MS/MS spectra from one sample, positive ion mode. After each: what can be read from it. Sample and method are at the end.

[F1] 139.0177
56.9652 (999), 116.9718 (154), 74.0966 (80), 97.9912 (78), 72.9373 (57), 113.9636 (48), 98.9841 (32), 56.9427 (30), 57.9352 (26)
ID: Reads as inorganic or metal-containing ion. Confidence 0.80. Retention time: 450 s.

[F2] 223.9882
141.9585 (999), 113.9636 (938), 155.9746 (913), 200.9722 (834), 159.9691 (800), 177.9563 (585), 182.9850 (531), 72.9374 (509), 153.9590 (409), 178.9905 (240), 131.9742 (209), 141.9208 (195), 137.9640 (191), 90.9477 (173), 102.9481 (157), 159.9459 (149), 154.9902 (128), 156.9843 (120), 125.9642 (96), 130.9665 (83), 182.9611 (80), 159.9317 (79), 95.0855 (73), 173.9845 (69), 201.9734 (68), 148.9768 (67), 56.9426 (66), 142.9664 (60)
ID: Reads as inorganic or metal-containing ion. Confidence 0.80. Retention time: 450 s.

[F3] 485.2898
133.1010 (999, C10H13+), 91.0539 (171, C7H7+ benzyl/tropylium), 317.1764 (164), 318.1800 (61), 250.0325 (61), 366.1620 (51), 95.0859 (48, C7H11+), 68.0228 (47), 90.0065 (46), 154.1954 (46), 70.9524 (38)
ID: Likely CCCc1ccc(C2OC(C(O)CO)C3OC(c4ccc(CCC)cc4)OC(CCC)C3O2)cc1 (C29H40O6, [M+H]+). Confidence 0.79. Retention time: 451 s.
Candidates for C29H40O6 [M+H]+, with the chance of each: 0.79 CCCc1ccc(C2OC(C(O)CO)C3OC(c4ccc(CCC)cc4)OC(CCC)C3O2)cc1; 0.21 none of these

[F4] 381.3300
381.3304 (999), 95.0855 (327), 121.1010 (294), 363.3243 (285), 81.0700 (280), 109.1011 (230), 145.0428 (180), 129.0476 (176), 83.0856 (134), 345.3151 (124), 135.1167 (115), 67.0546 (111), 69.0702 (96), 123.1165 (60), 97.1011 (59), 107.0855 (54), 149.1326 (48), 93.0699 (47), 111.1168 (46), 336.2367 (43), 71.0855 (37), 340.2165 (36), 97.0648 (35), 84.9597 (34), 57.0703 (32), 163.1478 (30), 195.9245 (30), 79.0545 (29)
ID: Fragments with one fitting formula: 163.1478 C12H19+, 149.1326 C11H17+, 135.1167 C10H15+, 123.1165 C9H15+, 121.1010 C9H13+, 111.1168 C8H15+, 109.1011 C8H13+, 107.0855 C8H11+, 97.1011 C7H13+, 97.0648 C6H9O+, 95.0855 C7H11+, 93.0699 C7H9+, 83.0856 C6H11+, 81.0700 C6H9+, 79.0545 C6H7+, 71.0855 C5H11+, 69.0702 C5H9+, 67.0546 C5H7+, 57.0703 C4H9+. Retention time: 451 s.

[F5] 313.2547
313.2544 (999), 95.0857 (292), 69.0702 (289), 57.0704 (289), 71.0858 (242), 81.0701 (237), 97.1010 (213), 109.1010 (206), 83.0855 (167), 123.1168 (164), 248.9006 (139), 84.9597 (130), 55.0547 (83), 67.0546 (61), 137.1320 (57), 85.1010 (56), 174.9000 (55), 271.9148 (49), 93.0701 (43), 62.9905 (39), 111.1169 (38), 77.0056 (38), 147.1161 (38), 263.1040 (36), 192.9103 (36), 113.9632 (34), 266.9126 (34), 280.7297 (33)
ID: Fragments with one fitting formula: 137.1320 C10H17+, 123.1168 C9H15+, 111.1169 C8H15+, 109.1010 C8H13+, 97.1010 C7H13+, 95.0857 C7H11+, 93.0701 C7H9+, 85.1010 C6H13+, 83.0855 C6H11+, 81.0701 C6H9+, 71.0858 C5H11+, 69.0702 C5H9+, 67.0546 C5H7+, 57.0704 C4H9+, 55.0547 C4H7+. Tentative formulas, best first: C19H37OS+ (score 0.29, explains 83%). Retention time: 451 s.

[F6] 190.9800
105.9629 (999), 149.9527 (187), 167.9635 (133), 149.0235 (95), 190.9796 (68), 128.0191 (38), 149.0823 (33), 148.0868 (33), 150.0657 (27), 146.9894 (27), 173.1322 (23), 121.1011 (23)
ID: Reads as inorganic or metal-containing ion. Confidence 0.80. Retention time: 451 s.

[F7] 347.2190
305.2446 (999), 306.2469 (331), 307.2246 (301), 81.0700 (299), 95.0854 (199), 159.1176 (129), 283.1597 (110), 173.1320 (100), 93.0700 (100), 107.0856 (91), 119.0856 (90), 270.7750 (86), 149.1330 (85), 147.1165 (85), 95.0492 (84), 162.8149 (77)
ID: Ion formula probably C19H32NaO4+. Another ion of the same compound would help confirm this. Retention time: 452 s.

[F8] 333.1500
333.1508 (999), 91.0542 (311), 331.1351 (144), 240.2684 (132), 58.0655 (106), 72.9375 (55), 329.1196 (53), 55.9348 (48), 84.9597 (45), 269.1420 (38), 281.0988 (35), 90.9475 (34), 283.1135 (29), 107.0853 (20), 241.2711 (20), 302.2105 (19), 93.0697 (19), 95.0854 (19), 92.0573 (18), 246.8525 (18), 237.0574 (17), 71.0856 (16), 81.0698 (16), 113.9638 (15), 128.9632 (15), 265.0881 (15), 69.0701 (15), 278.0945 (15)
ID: Probably not a sample metabolite as such: iron adduct ion, FeC16H27N3O+. Confidence 0.58. Retention time: 452 s.

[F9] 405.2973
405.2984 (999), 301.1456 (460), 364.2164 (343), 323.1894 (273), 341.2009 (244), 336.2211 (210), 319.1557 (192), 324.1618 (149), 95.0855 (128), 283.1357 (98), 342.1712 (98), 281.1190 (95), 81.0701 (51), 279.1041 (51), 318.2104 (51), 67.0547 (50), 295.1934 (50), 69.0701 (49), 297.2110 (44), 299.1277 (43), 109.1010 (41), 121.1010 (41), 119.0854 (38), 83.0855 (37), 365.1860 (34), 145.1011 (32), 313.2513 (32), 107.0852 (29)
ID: Fragments with one fitting formula: 145.1011 C11H13+, 121.1010 C9H13+, 119.0854 C9H11+, 109.1010 C8H13+, 107.0852 C8H11+, 95.0855 C7H11+, 83.0855 C6H11+, 81.0701 C6H9+, 69.0701 C5H9+, 67.0547 C5H7+. Retention time: 452 s.

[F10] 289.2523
289.2517 (999, C20H33O+ (precursor)), 267.0582 (491), 121.1010 (400, C9H13+), 135.1167 (386, C10H15+), 107.0854 (345, C8H11+), 90.9766 (343), 93.0696 (335, C7H9+), 95.0856 (323, C7H11+), 81.0700 (314, C6H9+), 79.0543 (228, C6H7+), 109.1012 (209, C8H13+), 149.1322 (186, C11H17+), 145.1009 (156, C11H13+), 119.0855 (141, C9H11+), 271.2425 (137, C20H31+ loss of H2O), 67.0545 (135, C5H7+), 265.0407 (78), 173.1327 (67, C13H17+), 133.1009 (59, C10H13+), 220.9341 (56), 242.9054 (56), 147.1164 (56, C11H15+), 105.0701 (55, C8H9+), 91.0543 (51, C7H7+), 131.0855 (46, C10H11+), 177.1637 (46, C13H21+), 189.1630 (46, C14H21+), 159.1163 (45, C12H15+)
ID: The ion is C20H33O+. Class: Fatty Acyls. Confidence 1.00. Retention time: 453 s.

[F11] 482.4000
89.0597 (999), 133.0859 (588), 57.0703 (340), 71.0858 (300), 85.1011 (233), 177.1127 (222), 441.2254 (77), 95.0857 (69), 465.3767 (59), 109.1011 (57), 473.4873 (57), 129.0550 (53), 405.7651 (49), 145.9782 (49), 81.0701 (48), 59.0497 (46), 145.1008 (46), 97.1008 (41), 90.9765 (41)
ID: Fragments with one fitting formula: 133.0859 C6H13O3+, 129.0550 C6H9O3+, 109.1011 C8H13+, 95.0857 C7H11+, 89.0597 C4H9O2+, 85.1011 C6H13+, 71.0858 C5H11+, 57.0703 C4H9+. Possible markers: 133.0859 (polyethylene glycol unit), 89.0597 (polyethylene glycol unit). Retention time: 453 s.

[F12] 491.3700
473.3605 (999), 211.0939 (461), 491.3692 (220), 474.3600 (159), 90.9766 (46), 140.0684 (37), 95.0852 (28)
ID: Neutral losses: H2O to 473.3605. Tentative formulas, best first: C28H52NaO5+ (score 0.57, explains 70%). Top candidate: [M+Na]+ of C28H52O5. If C28H52NaO5+: main product ions: 473.3605 C28H50NaO4+, 211.0939 C9H16NaO4+. Retention time: 453 s.

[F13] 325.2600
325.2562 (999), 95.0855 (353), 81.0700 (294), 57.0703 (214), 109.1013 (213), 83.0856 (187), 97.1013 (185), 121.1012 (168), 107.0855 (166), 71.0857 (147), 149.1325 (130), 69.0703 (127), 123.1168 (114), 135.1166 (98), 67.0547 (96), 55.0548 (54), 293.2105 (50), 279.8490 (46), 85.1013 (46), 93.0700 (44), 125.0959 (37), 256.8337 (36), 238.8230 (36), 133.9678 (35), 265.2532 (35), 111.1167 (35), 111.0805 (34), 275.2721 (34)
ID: Fragments with one fitting formula: 149.1325 C11H17+, 135.1166 C10H15+, 125.0959 C8H13O+, 123.1168 C9H15+, 121.1012 C9H13+, 111.1167 C8H15+, 111.0805 C7H11O+, 109.1013 C8H13+, 107.0855 C8H11+, 97.1013 C7H13+, 95.0855 C7H11+, 93.0700 C7H9+, 85.1013 C6H13+, 83.0856 C6H11+, 81.0700 C6H9+, 71.0857 C5H11+, 69.0703 C5H9+, 67.0547 C5H7+, 57.0703 C4H9+, 55.0548 C4H7+. Tentative formulas, best first: C17H33N4O2+ (score 0.20, explains 97%). Retention time: 453 s.

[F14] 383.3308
343.2214 (999), 383.3316 (683, C27H43O+ (precursor)), 365.3214 (631, C27H41+ loss of H2O), 185.1327 (466, C14H17+), 253.1954 (445, C19H25+), 171.1160 (440, C13H15+), 81.0699 (379, C6H9+), 336.8955 (339), 121.1011 (294, C9H13+), 95.0855 (267, C7H11+), 297.2574 (266, C22H33+ loss of C5H10O), 225.1634 (257, C17H21+), 113.9635 (251), 119.0855 (242, C9H11+), 211.1476 (236, C16H19+), 159.1167 (235, C12H15+), 109.1012 (217, C8H13+), 229.1591 (210, C16H21O+), 323.2733 (183, C24H35+ loss of C3H8O), 71.0857 (132, C5H11+), 157.1010 (130, C12H13+), 135.1167 (128, C10H15+), 183.1168 (127, C14H15+), 218.8678 (122), 55.9348 (119), 57.0703 (116, C4H9+), 83.0855 (110, C6H11+), 147.1166 (106, C11H15+)
ID: Ion formula probably C27H43O+. Class: Steroids and steroid derivatives. Confidence 0.69. Retention time: 454 s.
Candidates, with the chance of each: 0.20 CC(C)CCCC(C)C1CC=C2C3=C(CCC21C)C1(C)CCC(O)CC1=CC3 as [M+H]+; 0.06 25-Dehydrovitamin D3, C=C(C)CCCC(C)C1CCC2C(=CC=C3CC(O)CCC3=C)CCCC21C as [M+H]+; 0.05 alfacalcidol, C=C1C(=CC=C2CCCC3(C)C2CCC3C(C)CCCC(C)C)CC(O)CC1O as [M+H-H2O]+; 0.69 none of these

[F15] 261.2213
261.2217 (999, C18H29O+ (precursor)), 243.2105 (583, C18H27+ loss of H2O), 90.9766 (245), 93.0698 (213, C7H9+), 163.1476 (186, C12H19+ loss of C6H10O), 145.1011 (171, C11H13+), 107.0854 (115, C8H11+), 121.1011 (110, C9H13+), 131.0854 (108, C10H11+), 95.0856 (103, C7H11+), 159.1165 (98, C12H15+), 81.0699 (98, C6H9+), 109.1011 (91, C8H13+), 135.1166 (91, C10H15+), 173.1322 (90, C13H17+ loss of C5H12O), 69.0702 (89, C5H9+), 161.1325 (88, C12H17+), 187.1484 (81, C14H19+ loss of C4H10O), 91.0543 (78, C7H7+), 147.1163 (75, C11H15+), 57.0703 (74, C4H9+), 79.0545 (71, C6H7+), 67.0545 (65, C5H7+), 117.0695 (65, C9H9+), 119.0857 (63, C9H11+), 71.0859 (57, C5H11+), 209.9479 (52), 133.1018 (51, C10H13+)
ID: A weak lead: FA 18:3, C18H30O2, [M+H-H2O]+. Confidence 0.64. Retention time: 454 s.

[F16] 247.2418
247.2417 (999, C18H31+ (precursor)), 124.0869 (635), 135.1167 (499, C10H15+), 121.1012 (487, C9H13+), 95.0855 (434, C7H11+), 107.0854 (365, C8H11+), 81.0699 (361, C6H9+), 93.0698 (348, C7H9+), 149.1322 (330, C11H17+ loss of C7H14), 163.1484 (296, C12H19+ loss of C6H12), 109.1011 (246, C8H13+), 67.0546 (229, C5H7+), 69.0702 (150, C5H9+), 79.0544 (142, C6H7+), 177.1634 (130, C13H21+ loss of C5H10), 123.1166 (122, C9H15+), 191.1794 (115, C14H23+ loss of C4H8), 57.0703 (92, C4H9+), 165.1637 (55, C12H21+ loss of C6H10), 55.0547 (48, C4H7+), 83.0854 (47, C6H11+), 97.1011 (46, C7H13+), 151.1482 (37, C11H19+ loss of C7H12), 137.1319 (28, C10H17+), 236.7833 (27), 71.0858 (25), 119.0852 (22), 88.0584 (21)
ID: The ion is C18H31+. Confidence 1.00. Retention time: 455 s.

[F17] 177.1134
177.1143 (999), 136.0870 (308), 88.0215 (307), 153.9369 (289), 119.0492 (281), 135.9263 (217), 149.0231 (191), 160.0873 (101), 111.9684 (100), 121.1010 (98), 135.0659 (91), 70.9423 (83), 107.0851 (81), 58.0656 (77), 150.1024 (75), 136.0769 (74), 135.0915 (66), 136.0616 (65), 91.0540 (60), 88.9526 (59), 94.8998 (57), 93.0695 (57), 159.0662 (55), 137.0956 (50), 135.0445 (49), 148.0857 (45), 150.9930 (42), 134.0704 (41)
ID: The ion is C9H13N4+. Another ion of the same compound would help confirm this. Retention time: 457 s.

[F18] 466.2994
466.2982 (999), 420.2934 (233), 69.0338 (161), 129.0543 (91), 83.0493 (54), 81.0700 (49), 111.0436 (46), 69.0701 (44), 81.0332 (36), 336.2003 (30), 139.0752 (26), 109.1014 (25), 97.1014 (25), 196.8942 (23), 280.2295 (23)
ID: Neutral losses: CH2O2 to 420.2934. Fragments with one fitting formula: 109.1014 C8H13+, 97.1014 C7H13+, 83.0493 C5H7O+, 81.0700 C6H9+, 69.0701 C5H9+, 69.0338 C4H5O+. Tentative formulas, best first: C26H44NO4S+ (score 0.42, explains 91%). Retention time: 458 s.

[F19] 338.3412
338.3413 (999, C22H44NO+ (precursor)), 83.0856 (979, C6H11+), 69.0701 (931, C5H9+), 95.0855 (908, C7H11+), 97.1012 (823, C7H13+), 57.0703 (671, C4H9+), 81.0699 (657, C6H9+), 109.1011 (591, C8H13+), 71.0857 (536, C5H11+), 135.1164 (517, C10H15+), 303.3053 (473, C22H39+ loss of H2O + NH3), 321.3145 (466, C22H41O+ loss of NH3), 121.1011 (396, C9H13+), 111.1169 (366, C8H15+), 149.1323 (348, C11H17+), 123.1170 (343, C9H15+), 55.0547 (302, C4H7+), 107.0854 (284, C8H11+), 67.0545 (276, C5H7+), 114.0915 (266, C6H12NO+), 97.0648 (239, C6H9O+), 111.0803 (227, C7H11O+), 93.0695 (217, C7H9+), 85.1012 (209, C6H13+), 100.0754 (197, C5H10NO+), 256.2617 (188), 128.1066 (120, C7H14NO+), 125.0959 (120, C8H13O+)
ID: Likely formula C22H43NO ([M+H]+, ion C22H44NO+). Class: Fatty Acyls. Confidence 0.93. Retention time: 458 s.

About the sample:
Species: Mus musculus
Acquired on: Q Exactive
Extract: methanol-water (4:1)
Treatment: control (no sleep deprivation)
Method: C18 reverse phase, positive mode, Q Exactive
Health: healthy
Material: serum
Strain: C57BL/6N
Study: ONR Primary - plasma
